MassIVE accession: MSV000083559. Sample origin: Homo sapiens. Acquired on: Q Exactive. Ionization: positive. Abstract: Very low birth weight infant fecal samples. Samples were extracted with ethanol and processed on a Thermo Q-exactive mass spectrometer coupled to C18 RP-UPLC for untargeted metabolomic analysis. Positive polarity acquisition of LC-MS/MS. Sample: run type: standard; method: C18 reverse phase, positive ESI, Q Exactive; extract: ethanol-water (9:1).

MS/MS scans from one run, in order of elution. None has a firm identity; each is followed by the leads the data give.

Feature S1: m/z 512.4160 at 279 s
57.0704=23 C4H9+, 71.0859=22 C5H11+, 73.0650=5 C4H9O+, 85.1014=16 C6H13+, 89.0598=100 C4H9O2+, 90.0632=5, 97.1013=2, 117.0910=2, 133.0860=48 C6H13O3+, 177.1118=13 C8H17O4+, 204.0864=2, 213.2211=2, 257.2474=5 C16H33O2+, 301.2724=2, 327.2016=7 C14H31O8+ (loss of C12H27N), 495.3902=7 C26H55O8+ (loss of NH3), 496.3924=2
Annotation: Tentatively Dodecylheptaglycol, CCCCCCCCCCCCOCCOCCOCCOCCOCCOCCOCCO or a related isomer (C26H54O8, [M+NH4]+). Likely class: Organooxygen compounds.
Structure candidates for C26H54O8 [M+NH4]+, most likely first: Dodecylheptaglycol, CCCCCCCCCCCCOCCOCCOCCOCCOCCOCCOCCO: 0.53; other: 0.47

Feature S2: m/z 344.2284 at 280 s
80.9481=12, 82.9450=3, 87.0443=5 C4H7O2+, 88.0760=2, 89.0599=100 C4H9O2+ (*CCOCCO), 90.0631=2, 90.9769=7, 105.0336=52 C7H5O+, 106.0371=3, 106.0865=10, 133.0860=65 C6H13O3+ (*CCOCCOCCO), 134.0891=3, 163.0754=58 C10H11O2+ (loss of C4H23NO6), 164.0790=8, 177.1122=11 C8H17O4+ (*CCOCCOCCOCCO), 184.0739=2, 283.1754=2, 327.2018=26 C14H31O8+ (loss of NH3), 328.2051=6
Annotation: [M+NH4]+ of C14H30O8, probably heptaethylene glycol, OCCOCCOCCOCCOCCOCCOCCO.
Structure candidates for C14H30O8 [M+NH4]+, most likely first: heptaethylene glycol, OCCOCCOCCOCCOCCOCCOCCO: 0.88; other: 0.12

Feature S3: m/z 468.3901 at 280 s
57.0704=22 C4H9+, 71.0859=22 C5H11+, 73.0652=5 C4H9O+, 80.9482=2, 85.1014=20 C6H13+, 87.0443=2, 89.0598=100, 90.0633=2, 107.0703=2, 133.0860=46, 134.0893=2, 177.1122=14, 195.1229=2, 257.2473=4 C16H33O2+, 283.1748=12 C12H27O7+ (loss of C12H27N), 447.3488=2, 451.3610=13 C24H51O7+ (loss of NH3), 452.3692=5
Annotation: Tentatively Hexaethylene glycol monododecyl ether, CCCCCCCCCCCCOCCOCCOCCOCCOCCOCCO or a related isomer (C24H50O7, [M+NH4]+).
Structure candidates for C24H50O7 [M+NH4]+, most likely first: Hexaethylene glycol monododecyl ether, CCCCCCCCCCCCOCCOCCOCCOCCOCCOCCO: 0.57; other: 0.43

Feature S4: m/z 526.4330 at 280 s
57.0705=35 C4H9+, 59.0498=4, 64.9778=3, 69.0704=3, 71.0859=32 C5H11+, 79.0731=2, 83.0858=3, 85.1013=28 C6H13+, 87.0443=2, 89.0599=100, 89.8874=2, 90.9769=3, 99.1169=4 C7H15+, 117.0908=2, 131.0703=3, 133.0859=60, 177.1118=15, 283.1747=4 C12H27O7+, 327.2018=16 C14H31O8+ (loss of C13H29N), 328.2047=2, 509.4059=4 C27H57O8+ (loss of NH3)
Annotation: Tentatively CCCCCCCCCCCCCOCCOCCOCCOCCOCCOCCOCCO or a related isomer (C27H56O8, [M+NH4]+). Likely class: Organooxygen compounds.
Structure candidates for C27H56O8 [M+NH4]+, most likely first: CCCCCCCCCCCCCOCCOCCOCCOCCOCCOCCOCCO: 0.69; CC(C)CCCCCCCCCCOCCOCCOCCOCCOCCOCCOCCO: 0.04; other: 0.27

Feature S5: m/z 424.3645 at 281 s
57.0704=24 C4H9+, 71.0859=22 C5H11+, 73.0650=4 C4H9O+, 80.9482=2, 85.1014=16 C6H13+, 89.0598=100, 90.9768=8, 107.0702=2, 133.0860=52, 134.0896=4, 151.0971=2, 162.9975=2, 177.1119=13, 195.1228=4, 220.9351=2, 239.1494=21 C10H23O6+ (loss of C12H27N), 257.2478=4, 407.3378=18 C22H47O6+ (loss of NH3), 408.3387=5
Annotation: Tentatively Laureth-5, CCCCCCCCCCCCOCCOCCOCCOCCOCCO or a related isomer (C22H46O6, [M+NH4]+). Likely class: Organooxygen compounds.
Structure candidates for C22H46O6 [M+NH4]+, most likely first: Laureth-5, CCCCCCCCCCCCOCCOCCOCCOCCOCCO: 0.69; CCCCCC(C)CCCCCOCCOCCOCCOCCOCCO: 0.07; CCCCCCCCC(C)CCOCCOCCOCCOCCOCCO: 0.06; CCCCCCC(C)CCCCOCCOCCOCCOCCOCCO: 0.03; other: 0.15

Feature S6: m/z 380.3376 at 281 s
57.0704=23 C4H9+, 71.0859=24 C5H11+, 80.9482=2, 85.1014=16 C6H13+, 89.0598=100, 90.0630=2, 90.9769=4, 107.0704=6 C4H11O3+, 133.0859=37, 145.0420=4, 151.0965=6 C6H15O4+, 177.1123=6, 195.1229=33 C8H19O5+ (loss of C12H27N), 196.1266=3, 363.3113=28 C20H43O5+ (loss of NH3), 364.3155=7
Annotation: [M+NH4]+ of C20H42O5; probably 3,6,9,12-Tetraoxatetracosan-1-ol, CCCCCCCCCCCCOCCOCCOCCOCCO or a near isomer. Likely class: Organooxygen compounds.
Structure candidates for C20H42O5 [M+NH4]+, most likely first: 3,6,9,12-Tetraoxatetracosan-1-ol, CCCCCCCCCCCCOCCOCCOCCOCCO: 0.76; 2-[2-[2-[2-(9-methylundecoxy)ethoxy]ethoxy]ethoxy]ethanol, CCC(C)CCCCCCCCOCCOCCOCCOCCO: 0.03; 2-[2-[2-[2-(10-methylundecoxy)ethoxy]ethoxy]ethoxy]ethanol, CC(C)CCCCCCCCCOCCOCCOCCOCCO: 0.03; other: 0.18

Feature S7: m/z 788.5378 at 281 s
57.0340=2, 59.0496=17 C3H7O+, 86.0966=11 C5H12N+, 87.0442=100 C4H7O2+, 88.0474=2, 125.0001=3, 184.0734=80 C5H15NO4P+, 185.0766=4, 758.1533=2
Annotation: Probably PS 36:2, C42H78NO10P, as [M+H]+. This scan alone may not settle the call.

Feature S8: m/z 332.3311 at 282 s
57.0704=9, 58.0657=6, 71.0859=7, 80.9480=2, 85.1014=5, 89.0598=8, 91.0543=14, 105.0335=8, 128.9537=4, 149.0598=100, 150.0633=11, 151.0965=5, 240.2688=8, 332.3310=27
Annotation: Composition C23H42N+; not identified further. Much of the strong signal is not assigned to this ion.

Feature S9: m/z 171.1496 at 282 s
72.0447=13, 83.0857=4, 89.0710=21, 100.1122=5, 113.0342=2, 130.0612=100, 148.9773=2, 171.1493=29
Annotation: Likely formula C9H18N2O ([M+H]+, ion C9H19N2O+). Much of the strong signal is not assigned to this ion.

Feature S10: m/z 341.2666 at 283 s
57.9988=2, 65.0970=2, 73.0286=3 C3H5O2+, 80.9482=22, 82.9452=3, 85.0761=2, 86.0604=4, 87.0442=66 C4H7O2+, 89.0595=9, 90.9769=5, 128.9532=2, 131.0702=9 C6H11O3+, 133.0861=5, 142.1587=2, 175.0965=4 C8H15O4+ (loss of C12H22), 219.1219=3, 298.2719=4, 341.2664=100 C20H37O4+ precursor
Annotation: Tentative composition C20H37O4+. This scan alone may not settle the call.

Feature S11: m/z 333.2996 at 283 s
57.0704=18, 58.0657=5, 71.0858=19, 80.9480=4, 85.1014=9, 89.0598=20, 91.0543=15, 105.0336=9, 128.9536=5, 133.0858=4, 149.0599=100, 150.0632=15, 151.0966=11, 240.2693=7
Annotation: Likely formula C19H40O4 ([M+H]+, ion C19H41O4+).

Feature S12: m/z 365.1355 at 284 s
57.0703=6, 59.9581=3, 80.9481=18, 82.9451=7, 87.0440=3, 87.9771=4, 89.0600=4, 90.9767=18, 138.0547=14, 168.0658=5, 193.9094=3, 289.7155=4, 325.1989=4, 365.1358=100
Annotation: Tentative composition C20H22NaO5+. Another ion of the same compound would help confirm this.

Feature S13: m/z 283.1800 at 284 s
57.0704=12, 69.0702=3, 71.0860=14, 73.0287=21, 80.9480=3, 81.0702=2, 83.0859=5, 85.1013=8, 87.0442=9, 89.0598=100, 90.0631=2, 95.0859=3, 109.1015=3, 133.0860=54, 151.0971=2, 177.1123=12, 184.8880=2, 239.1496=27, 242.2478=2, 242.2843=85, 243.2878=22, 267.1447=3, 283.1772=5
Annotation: Small ions: 89.0598 C4H9O2+, 85.1013 C6H13+, 83.0859 C6H11+, 73.0287 C3H5O2+, 71.0860 C5H11+, 57.0704 C4H9+. Often a marker: 89.0598 (polyethylene glycol unit); isomers are possible. No formula scored well. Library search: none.

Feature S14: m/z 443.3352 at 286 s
59.0496=5 C3H7O+, 73.0288=12 C3H5O2+, 80.9480=1, 89.0598=10, 90.9359=1, 90.9767=14, 133.0860=5, 158.9640=2, 177.1123=1, 247.2968=1, 256.2296=1, 299.1595=1, 374.9251=1, 443.3348=100 C23H48NaO6+ precursor
Annotation: Likely formula C23H48O6 ([M+Na]+, ion C23H48NaO6+). Likely class: Organooxygen compounds. Another ion of the same compound would help confirm this.

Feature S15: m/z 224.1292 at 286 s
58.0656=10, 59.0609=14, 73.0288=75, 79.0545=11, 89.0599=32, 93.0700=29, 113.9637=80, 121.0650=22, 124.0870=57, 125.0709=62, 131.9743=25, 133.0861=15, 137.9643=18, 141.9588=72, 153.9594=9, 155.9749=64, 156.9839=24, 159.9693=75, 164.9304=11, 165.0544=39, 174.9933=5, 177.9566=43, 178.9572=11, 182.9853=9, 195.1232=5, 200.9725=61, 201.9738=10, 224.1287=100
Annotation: Tentative composition C12H18NO3+. Much of the strong signal is not assigned to this ion.

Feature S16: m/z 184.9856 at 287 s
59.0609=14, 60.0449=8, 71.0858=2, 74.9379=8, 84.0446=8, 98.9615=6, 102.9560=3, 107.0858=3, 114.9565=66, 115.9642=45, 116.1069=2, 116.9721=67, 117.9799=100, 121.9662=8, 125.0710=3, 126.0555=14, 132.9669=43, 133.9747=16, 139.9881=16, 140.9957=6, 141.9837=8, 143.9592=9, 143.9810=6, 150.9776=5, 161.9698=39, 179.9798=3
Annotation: Reads as inorganic or metal-containing ion.

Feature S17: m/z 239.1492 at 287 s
59.0496=11 C3H7O+ (loss of C7H16O5), 73.0288=25 C3H5O2+ (loss of C7H18O4), 87.0442=6 C4H7O2+ (loss of C6H16O4), 89.0599=100 C4H9O2+ (*CCOCCO), 90.0633=2, 90.9767=9, 105.0336=21 C7H5O+ (loss of C3H18O5), 133.0861=39 C6H13O3+ (*CCOCCOCCO), 134.0891=2, 151.0968=5 C6H15O4+ (*OCCOCCOCCO), 163.0756=23, 177.1122=6 C8H17O4+ (*CCOCCOCCOCCO), 195.1229=21 C8H19O5+ (loss of C2H4O), 223.1179=2, 239.1499=9 C10H23O6+ precursor
Annotation: [M+H]+ of C10H22O6, probably pentaethylene glycol, OCCOCCOCCOCCOCCO. Likely class: Organooxygen compounds.
Structure candidates for C10H22O6 [M+H]+, most likely first: pentaethylene glycol, OCCOCCOCCOCCOCCO: 0.85; other: 0.15

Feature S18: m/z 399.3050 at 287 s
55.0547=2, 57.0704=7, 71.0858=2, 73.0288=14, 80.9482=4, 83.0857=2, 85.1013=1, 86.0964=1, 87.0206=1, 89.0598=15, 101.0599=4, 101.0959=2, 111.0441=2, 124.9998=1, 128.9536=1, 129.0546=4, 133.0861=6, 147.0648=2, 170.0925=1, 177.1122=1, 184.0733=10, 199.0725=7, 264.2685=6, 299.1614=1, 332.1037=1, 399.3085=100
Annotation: Small ions: 89.0598 C4H9O2+, 86.0964 C5H12N+, 85.1013 C6H13+, 83.0857 C6H11+, 73.0288 C3H5O2+, 71.0858 C5H11+, 57.0704 C4H9+, 55.0547 C4H7+. Often a marker: 89.0598 (polyethylene glycol unit); isomers are possible. No formula scored well. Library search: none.

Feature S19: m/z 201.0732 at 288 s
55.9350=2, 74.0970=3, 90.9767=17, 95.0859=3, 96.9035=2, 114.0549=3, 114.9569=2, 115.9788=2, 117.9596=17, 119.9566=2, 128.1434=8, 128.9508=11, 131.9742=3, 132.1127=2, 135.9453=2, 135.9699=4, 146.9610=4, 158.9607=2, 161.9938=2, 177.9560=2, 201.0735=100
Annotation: No formula scored well. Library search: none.
